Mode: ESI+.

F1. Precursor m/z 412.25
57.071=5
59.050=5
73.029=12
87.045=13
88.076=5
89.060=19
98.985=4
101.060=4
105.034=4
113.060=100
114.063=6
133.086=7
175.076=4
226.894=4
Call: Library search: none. Formula: undetermined. Small ions: 113.060 C6H9O2+, 89.060 C4H9O2+, 88.076 C4H10NO+, 87.045 C4H7O2+, 73.029 C3H5O2+. RT 2.8 min.

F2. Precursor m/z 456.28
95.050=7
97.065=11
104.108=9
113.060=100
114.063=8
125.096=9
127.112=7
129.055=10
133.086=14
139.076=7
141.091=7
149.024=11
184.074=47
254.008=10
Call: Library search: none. Formula: undetermined. Small ions: 125.096 C8H13O+, 113.060 C6H9O2+, 104.108 C5H14NO+, 97.065 C6H9O+, 95.050 C6H7O+. RT 2.9 min.

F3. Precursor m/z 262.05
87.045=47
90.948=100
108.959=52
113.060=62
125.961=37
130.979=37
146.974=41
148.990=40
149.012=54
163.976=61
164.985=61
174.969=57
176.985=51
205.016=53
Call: Likely inorganic or metal-containing ion. RT 2.9 min.

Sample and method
Source: Theonella swinhoei
Acquired on: Q Exactive
Study design: Extracts of Theonella swinhoei (white chemotype) sponges from Israel and Japan were analysed by LC-MS to study production of theonellamide peptides. Runs cover whole sponge, separated cell fractions and different extraction or acquisition settings.
Preparation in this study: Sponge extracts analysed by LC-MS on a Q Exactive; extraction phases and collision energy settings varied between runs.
Dataset: Theonella swinhoei (white chemotype)
Accession: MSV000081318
